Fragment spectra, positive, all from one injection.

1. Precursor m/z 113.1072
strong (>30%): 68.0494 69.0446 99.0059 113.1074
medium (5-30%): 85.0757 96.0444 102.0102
C6H13N2+; most likely C6H12N2 as [M+H]+. No structure assigned. Confidence 0.75. It comes off at 1.0 min.
Assigned peaks: 113.1074 = precursor; 85.0757 = C4H9N2+; 69.0446 = C3H5N2+; 68.0494 = C4H6N+

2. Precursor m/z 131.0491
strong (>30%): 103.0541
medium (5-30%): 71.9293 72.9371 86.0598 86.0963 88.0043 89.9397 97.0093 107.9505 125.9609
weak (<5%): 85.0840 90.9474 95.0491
Mass differences fit CO to 103.0541. Low-mass fragments fit 103.0541 C8H7+. No confident formula. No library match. It comes off at 1.4 min.

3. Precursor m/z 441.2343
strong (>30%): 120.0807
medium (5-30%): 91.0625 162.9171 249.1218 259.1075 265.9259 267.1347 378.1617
Ion formula probably C20H33N4O7+. Another ion of the same compound would help confirm this. Confidence 0.65. It comes off at 3.8 min.
Assigned peaks: 120.0807 = C8H10N+

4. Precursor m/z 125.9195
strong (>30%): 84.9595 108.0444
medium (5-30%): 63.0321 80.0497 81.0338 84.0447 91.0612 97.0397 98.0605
No confident formula. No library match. It comes off at 4.1 min.

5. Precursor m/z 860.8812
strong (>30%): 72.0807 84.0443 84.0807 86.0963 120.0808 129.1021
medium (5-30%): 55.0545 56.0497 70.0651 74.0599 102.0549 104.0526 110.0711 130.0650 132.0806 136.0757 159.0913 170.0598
Low-mass fragments fit 159.0913 C10H11N2+, 136.0757 C8H10NO+, 132.0806 C9H10N+, 130.0650 C9H8N+, 129.1021 C6H13N2O+, 120.0808 C8H10N+, 110.0711 C5H8N3+, 102.0549 C4H8NO2+, 86.0963 C5H12N+, 84.0807 C5H10N+, 84.0443 C4H6NO+, 74.0599 C3H8NO+, 72.0807 C4H10N+, 70.0651 C4H8N+, 56.0497 C3H6N+, 55.0545 C4H7+. No confident formula. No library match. It comes off at 4.4 min.

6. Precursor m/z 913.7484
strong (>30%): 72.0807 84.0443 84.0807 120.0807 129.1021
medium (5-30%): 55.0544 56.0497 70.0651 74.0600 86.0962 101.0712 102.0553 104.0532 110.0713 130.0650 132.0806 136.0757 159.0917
Low-mass fragments fit 159.0917 C10H11N2+, 136.0757 C8H10NO+, 132.0806 C9H10N+, 130.0650 C9H8N+, 129.1021 C6H13N2O+, 120.0807 C8H10N+, 110.0713 C5H8N3+, 102.0553 C4H8NO2+, 101.0712 C4H9N2O+, 86.0962 C5H12N+, 84.0807 C5H10N+, 84.0443 C4H6NO+, 74.0600 C3H8NO+, 72.0807 C4H10N+, 70.0651 C4H8N+, 56.0497 C3H6N+, 55.0544 C4H7+. No confident formula. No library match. It comes off at 4.4 min.

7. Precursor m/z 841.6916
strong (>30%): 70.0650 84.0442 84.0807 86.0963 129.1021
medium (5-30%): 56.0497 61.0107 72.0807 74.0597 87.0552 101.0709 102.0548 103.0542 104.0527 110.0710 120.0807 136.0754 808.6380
Low-mass fragments fit 136.0754 C8H10NO+, 129.1021 C6H13N2O+, 120.0807 C8H10N+, 110.0710 C5H8N3+, 103.0542 C8H7+, 102.0548 C4H8NO2+, 101.0709 C4H9N2O+, 87.0552 C3H7N2O+, 86.0963 C5H12N+, 84.0807 C5H10N+, 84.0442 C4H6NO+, 74.0597 C3H8NO+, 72.0807 C4H10N+, 70.0650 C4H8N+, 56.0497 C3H6N+. No confident formula. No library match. It comes off at 4.7 min.

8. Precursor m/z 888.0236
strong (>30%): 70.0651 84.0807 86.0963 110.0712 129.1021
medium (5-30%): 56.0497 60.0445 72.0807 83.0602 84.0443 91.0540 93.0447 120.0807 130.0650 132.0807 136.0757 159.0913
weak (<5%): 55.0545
Low-mass fragments fit 159.0913 C10H11N2+, 136.0757 C8H10NO+, 132.0807 C9H10N+, 130.0650 C9H8N+, 129.1021 C6H13N2O+, 120.0807 C8H10N+, 110.0712 C5H8N3+, 93.0447 C5H5N2+, 91.0540 C7H7+, 86.0963 C5H12N+, 84.0807 C5H10N+, 84.0443 C4H6NO+, 83.0602 C4H7N2+, 72.0807 C4H10N+, 70.0651 C4H8N+, 60.0445 C2H6NO+, 56.0497 C3H6N+. No confident formula. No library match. It comes off at 4.9 min.

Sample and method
Organism: Mus musculus
Instrument: Q Exactive
Study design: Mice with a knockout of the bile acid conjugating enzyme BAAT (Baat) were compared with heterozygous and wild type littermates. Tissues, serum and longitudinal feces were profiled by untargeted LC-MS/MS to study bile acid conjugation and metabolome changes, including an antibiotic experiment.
Material: gallbladder
Extract: 70% methanol
Genotype: Baat knockout
Dataset: BAAT knockout mouse metabolome
Tags: Mouse, bile acid, BAAT
